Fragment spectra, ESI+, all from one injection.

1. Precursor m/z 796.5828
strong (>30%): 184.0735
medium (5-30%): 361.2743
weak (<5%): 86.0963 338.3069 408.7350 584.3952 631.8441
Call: Best ion formula, uncertain: C45H83NO8P+. This scan alone may not settle the call. Estimated probability 0.70.
Peaks: m/z 184.0735 C5H15NO4P+; m/z 361.2743 C23H37O3+

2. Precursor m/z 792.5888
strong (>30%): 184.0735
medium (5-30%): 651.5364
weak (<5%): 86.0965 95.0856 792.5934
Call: Ion C46H83NO7P+, likely [M+H]+ of C46H82NO7P; structure open. Class: Glycerophospholipids. Estimated probability 0.89.
Peaks: m/z 184.0735 C5H15NO4P+; m/z 651.5364 C43H71O4+ (C3H12NO3P lost); m/z 792.5934 C46H83NO7P+ precursor

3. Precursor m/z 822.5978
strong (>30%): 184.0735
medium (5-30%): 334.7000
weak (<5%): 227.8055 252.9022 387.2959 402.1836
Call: Best ion formula, uncertain: C45H86NNaO8P+. Estimated probability 0.62.

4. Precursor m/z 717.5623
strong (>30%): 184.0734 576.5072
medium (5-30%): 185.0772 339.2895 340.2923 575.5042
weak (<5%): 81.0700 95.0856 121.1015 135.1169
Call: Best ion formula, uncertain: C40H79NO7P+. The selected precursor is its M+1 isotope peak.

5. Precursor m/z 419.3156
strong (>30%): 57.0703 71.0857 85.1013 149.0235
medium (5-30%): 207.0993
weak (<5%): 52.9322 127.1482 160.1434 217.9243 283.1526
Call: Candidate ion formulas, none certain: C26H43O4+ 0.89. Under C26H43O4+: peaks explained: 149.0235 C8H5O3+, 85.1013 C6H13+, 71.0857 C5H11+, 57.0703 C4H9+. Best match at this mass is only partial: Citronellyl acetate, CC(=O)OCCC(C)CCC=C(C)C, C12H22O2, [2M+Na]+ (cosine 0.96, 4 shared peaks).

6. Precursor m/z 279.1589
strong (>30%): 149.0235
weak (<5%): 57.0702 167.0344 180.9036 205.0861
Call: [M+H]+ of C16H22O4; a weak lead is Dibutyl phthalate, CCCCOC(=O)c1ccccc1C(=O)OCCCC or something close to it. Class: Benzene and substituted derivatives. Estimated probability 0.52.
Possible structures for C16H22O4 [M+H]+ (probability): Dibutyl phthalate, CCCCOC(=O)c1ccccc1C(=O)OCCCC, p=41%; Octyl hydrogen phthalate, CCCCCCCCOC(=O)c1ccccc1C(=O)O, p=12%; Diisobutyl phthalate, CC(C)COC(=O)c1ccccc1C(=O)OCC(C)C, p=7%; Butyl isobutyl phthalate, CCCCOC(=O)c1ccccc1C(=O)OCC(C)C, p=6%; not listed, p=34%
Peaks: m/z 57.0702 C4H9+; m/z 149.0235 C8H5O3+ (C8H18O lost)

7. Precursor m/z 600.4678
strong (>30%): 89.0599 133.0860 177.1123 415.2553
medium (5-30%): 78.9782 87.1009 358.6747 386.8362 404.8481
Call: [M+NH4]+ of C30H62O10; probably Polidocanol, CCCCCCCCCCCCOCCOCCOCCOCCOCCOCCOCCOCCOCCO or a near isomer. Class: Organooxygen compounds. Estimated probability 0.82.
Possible structures for C30H62O10 [M+NH4]+ (probability): Polidocanol, CCCCCCCCCCCCOCCOCCOCCOCCOCCOCCOCCOCCOCCO, p=82%; not listed, p=18%
Peaks: m/z 89.0599 C4H9O2+; m/z 133.0860 C6H13O3+; m/z 177.1123 C8H17O4+; m/z 415.2553 C18H39O10+ (C12H27N lost)

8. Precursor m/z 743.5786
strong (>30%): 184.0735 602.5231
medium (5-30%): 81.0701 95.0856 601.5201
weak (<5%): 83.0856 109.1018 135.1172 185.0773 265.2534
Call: Best ion formula, uncertain: C42H81NO7P+. The selected precursor is its M+1 isotope peak.

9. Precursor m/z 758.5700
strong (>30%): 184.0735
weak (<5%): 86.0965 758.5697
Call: Ion C42H81NO8P+, likely [M+H]+ of C42H80NO8P; structure open. Class: Glycerophospholipids. Estimated probability 0.89.
Peaks: m/z 184.0735 C5H15NO4P+; m/z 758.5697 C42H81NO8P+ precursor

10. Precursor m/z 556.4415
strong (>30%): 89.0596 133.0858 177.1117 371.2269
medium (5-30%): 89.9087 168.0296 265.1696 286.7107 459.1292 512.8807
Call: [M+NH4]+ of C28H58O9; probably Octaethylene glycol monododecyl ether, CCCCCCCCCCCCOCCOCCOCCOCCOCCOCCOCCOCCO or a near isomer. Class: Organooxygen compounds. Estimated probability 0.73.
Possible structures for C28H58O9 [M+NH4]+ (probability): Octaethylene glycol monododecyl ether, CCCCCCCCCCCCOCCOCCOCCOCCOCCOCCOCCOCCO, p=73%; not listed, p=27%
Peaks: m/z 89.0596 C4H9O2+; m/z 133.0858 C6H13O3+; m/z 177.1117 C8H17O4+; m/z 371.2269 C16H35O9+ (C12H27N lost)

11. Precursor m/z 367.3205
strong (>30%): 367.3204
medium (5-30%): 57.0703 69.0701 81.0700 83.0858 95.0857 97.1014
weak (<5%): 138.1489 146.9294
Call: Best ion formula, uncertain: C23H43O3+. Estimated probability 0.60.
Peaks: m/z 57.0703 C4H9+; m/z 69.0701 C5H9+; m/z 81.0700 C6H9+; m/z 83.0858 C6H11+; m/z 95.0857 C7H11+; m/z 97.1014 C7H13+; m/z 367.3204 C23H43O3+ precursor

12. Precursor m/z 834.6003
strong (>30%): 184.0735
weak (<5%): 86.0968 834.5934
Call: Ion C48H85NO8P+, likely [M+H]+ of C48H84NO8P; structure open. Class: Glycerophospholipids. Estimated probability 0.88.
Peaks: m/z 184.0735 C5H15NO4P+; m/z 834.5934 C48H85NO8P+ precursor

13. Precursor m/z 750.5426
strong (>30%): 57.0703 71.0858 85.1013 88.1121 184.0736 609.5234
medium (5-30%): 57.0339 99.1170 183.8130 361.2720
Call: Best ion formula, uncertain: C43H77NO7P+. Class: Glycerophospholipids. This scan alone may not settle the call. Estimated probability 0.90.
Peaks: m/z 57.0339 C3H5O+; m/z 57.0703 C4H9+; m/z 71.0858 C5H11+; m/z 85.1013 C6H13+; m/z 88.1121 C5H14N+; m/z 99.1170 C7H15+; m/z 184.0736 C5H15NO4P+

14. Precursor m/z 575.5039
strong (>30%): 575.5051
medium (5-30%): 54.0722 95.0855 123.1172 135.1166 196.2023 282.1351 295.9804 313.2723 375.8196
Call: Best ion formula, uncertain: C37H67O4+.

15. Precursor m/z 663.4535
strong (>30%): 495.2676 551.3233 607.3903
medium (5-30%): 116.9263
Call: Ion formula C42H64O4P+; adduct and structure open.

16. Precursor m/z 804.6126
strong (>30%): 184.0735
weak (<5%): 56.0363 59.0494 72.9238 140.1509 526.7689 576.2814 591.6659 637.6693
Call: Tentatively the lipid PC 36:1;O (C44H86NO9P, [M+H]+). Estimated probability 0.51.
Peaks: m/z 184.0735 C5H15NO4P+

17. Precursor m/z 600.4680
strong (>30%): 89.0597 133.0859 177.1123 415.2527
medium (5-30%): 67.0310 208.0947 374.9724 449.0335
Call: [M+NH4]+ of C30H62O10; probably Polidocanol, CCCCCCCCCCCCOCCOCCOCCOCCOCCOCCOCCOCCOCCO or a near isomer. Class: Organooxygen compounds. Estimated probability 0.84.
Possible structures for C30H62O10 [M+NH4]+ (probability): Polidocanol, CCCCCCCCCCCCOCCOCCOCCOCCOCCOCCOCCOCCOCCO, p=84%; not listed, p=16%
Peaks: m/z 89.0597 C4H9O2+; m/z 133.0859 C6H13O3+; m/z 177.1123 C8H17O4+; m/z 415.2527 C18H39O10+ (C12H27N lost)

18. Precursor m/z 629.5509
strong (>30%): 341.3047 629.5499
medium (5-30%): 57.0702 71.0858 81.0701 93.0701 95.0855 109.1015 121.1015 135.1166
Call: Best ion formula, uncertain: C41H73O4+. Estimated probability 0.74.
Peaks: m/z 57.0702 C4H9+; m/z 71.0858 C5H11+; m/z 81.0701 C6H9+; m/z 93.0701 C7H9+; m/z 95.0855 C7H11+; m/z 109.1015 C8H13+; m/z 121.1015 C9H13+; m/z 135.1166 C10H15+; m/z 341.3047 C21H41O3+; m/z 629.5499 C41H73O4+ precursor

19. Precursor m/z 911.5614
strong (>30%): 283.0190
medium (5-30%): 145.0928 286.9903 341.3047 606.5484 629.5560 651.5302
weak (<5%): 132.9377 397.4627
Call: Ion C47H85NaO13P+, likely [M+Na]+ of C47H85O13P; structure open. Class: Glycerophospholipids. Estimated probability 0.82.
Peaks: m/z 283.0190 C6H13NaO9P+; m/z 341.3047 C21H41O3+

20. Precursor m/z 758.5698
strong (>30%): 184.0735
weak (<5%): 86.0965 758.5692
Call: Ion C42H81NO8P+, likely [M+H]+ of C42H80NO8P; structure open. Class: Glycerophospholipids. Estimated probability 0.89.
Peaks: m/z 184.0735 C5H15NO4P+; m/z 758.5692 C42H81NO8P+ precursor

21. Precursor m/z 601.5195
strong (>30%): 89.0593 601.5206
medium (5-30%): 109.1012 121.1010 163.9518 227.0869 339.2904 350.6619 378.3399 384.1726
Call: Best ion formula, uncertain: C39H69O4+. Estimated probability 0.57.
Possible structures for C39H68O4 [M+H]+ (probability): CCC(C)(CC)CC(c1ccc(CC(CC(=O)O)C(=O)O)cc1)C(CC)(CC)C(CC)(CC)CC(C)(C)C(C)(CC)CC, p=13%; not listed, p=87%
Peaks: m/z 109.1012 C8H13+; m/z 121.1010 C9H13+; m/z 339.2904 C21H39O3+; m/z 601.5206 C39H69O4+ precursor

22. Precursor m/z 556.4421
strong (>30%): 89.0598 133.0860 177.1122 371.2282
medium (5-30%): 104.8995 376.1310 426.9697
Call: [M+NH4]+ of C28H58O9; probably Octaethylene glycol monododecyl ether, CCCCCCCCCCCCOCCOCCOCCOCCOCCOCCOCCOCCO or a near isomer. Class: Organooxygen compounds. Estimated probability 0.75.
Possible structures for C28H58O9 [M+NH4]+ (probability): Octaethylene glycol monododecyl ether, CCCCCCCCCCCCOCCOCCOCCOCCOCCOCCOCCOCCO, p=75%; not listed, p=25%
Peaks: m/z 89.0598 C4H9O2+; m/z 133.0860 C6H13O3+; m/z 177.1122 C8H17O4+; m/z 371.2282 C16H35O9+ (C12H27N lost)

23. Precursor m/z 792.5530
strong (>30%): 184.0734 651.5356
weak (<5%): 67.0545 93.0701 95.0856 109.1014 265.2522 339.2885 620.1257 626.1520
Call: Ion formula C45H79NO8P+; adduct and structure open. Class: Glycerophospholipids. This scan alone may not settle the call. Estimated probability 0.90.
Peaks: m/z 95.0856 C7H11+; m/z 184.0734 C5H15NO4P+; m/z 651.5356 C43H71O4+ (C2H8NO4P lost)

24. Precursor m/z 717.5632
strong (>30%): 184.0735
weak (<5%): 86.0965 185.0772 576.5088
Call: Likely the lipid PC O-32:2 (C40H78NO7P, [M+H]+). The selected precursor is its M+1 isotope peak. Estimated probability 0.85.

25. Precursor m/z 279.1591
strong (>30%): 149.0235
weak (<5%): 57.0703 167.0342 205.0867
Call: [M+H]+ of C16H22O4; best candidate, uncertain: MEHP, CCCCC(CC)COC(=O)c1ccccc1C(=O)O. Class: Benzene and substituted derivatives. Estimated probability 0.66.
Possible structures for C16H22O4 [M+H]+ (probability): MEHP, CCCCC(CC)COC(=O)c1ccccc1C(=O)O, p=66%; Octyl hydrogen phthalate, CCCCCCCCOC(=O)c1ccccc1C(=O)O, p=4%; not listed, p=30%
Peaks: m/z 57.0703 C4H9+; m/z 149.0235 C8H5O3+ (C8H18O lost)

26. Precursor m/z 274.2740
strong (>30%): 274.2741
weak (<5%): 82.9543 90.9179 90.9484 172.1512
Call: Best ion formula, uncertain: C16H36NO2+.

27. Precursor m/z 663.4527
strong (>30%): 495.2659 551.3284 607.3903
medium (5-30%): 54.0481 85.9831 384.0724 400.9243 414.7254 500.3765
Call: [M+H]+ of C42H63O4P, probably Tris(2,4-di-tert-butylphenyl)phosphate, CC(C)(C)c1ccc(OP(=O)(Oc2ccc(C(C)(C)C)cc2C(C)(C)C)Oc2ccc(C(C)(C)C)cc2C(C)(C)C)c(C(C)(C)C)c1. Class: Organic phosphoric acids and derivatives. Estimated probability 0.77.
Possible structures for C42H63O4P [M+H]+ (probability): Tris(2,4-di-tert-butylphenyl)phosphate, CC(C)(C)c1ccc(OP(=O)(Oc2ccc(C(C)(C)C)cc2C(C)(C)C)Oc2ccc(C(C)(C)C)cc2C(C)(C)C)c(C(C)(C)C)c1, p=77%; tris(3,5-ditert-butylphenyl) phosphate, CC(C)(C)c1cc(OP(=O)(Oc2cc(C(C)(C)C)cc(C(C)(C)C)c2)Oc2cc(C(C)(C)C)cc(C(C)(C)C)c2)cc(C(C)(C)C)c1, p=4%; not listed, p=19%
Peaks: m/z 495.2659 C30H40O4P+ (C12H24 lost); m/z 551.3284 C34H48O4P+ (C8H16 lost); m/z 607.3903 C38H56O4P+ (C4H8 lost)

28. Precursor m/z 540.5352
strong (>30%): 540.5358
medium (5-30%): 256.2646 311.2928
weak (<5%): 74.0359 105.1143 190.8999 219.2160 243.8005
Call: Ion formula C34H70NO3+; adduct and structure open.

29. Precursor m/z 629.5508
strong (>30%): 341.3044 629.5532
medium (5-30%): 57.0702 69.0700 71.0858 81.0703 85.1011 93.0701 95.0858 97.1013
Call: Best ion formula, uncertain: C41H73O4+.
Peaks: m/z 57.0702 C4H9+; m/z 69.0700 C5H9+; m/z 71.0858 C5H11+; m/z 81.0703 C6H9+; m/z 85.1011 C6H13+; m/z 93.0701 C7H9+; m/z 95.0858 C7H11+; m/z 97.1013 C7H13+; m/z 341.3044 C21H41O3+; m/z 629.5532 C41H73O4+ precursor

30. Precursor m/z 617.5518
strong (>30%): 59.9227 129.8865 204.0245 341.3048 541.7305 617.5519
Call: Best ion formula, uncertain: C40H73O4+.

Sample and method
Sample origin: Homo sapiens
Instrument: Thermo Q Exactive Orbitrap
Preparation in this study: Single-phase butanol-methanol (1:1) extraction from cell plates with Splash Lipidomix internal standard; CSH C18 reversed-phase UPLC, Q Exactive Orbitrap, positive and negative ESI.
Extract: butanol-methanol (1:1)
Material: LNCaP AI cells
Strain: LNCaP AI
Method: positive polarity, reversed-phase C18
Run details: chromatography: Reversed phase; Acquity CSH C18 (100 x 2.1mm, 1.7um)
Title: THEM6-mediated lipid remodelling sustains stress resistance in cancer
Accession: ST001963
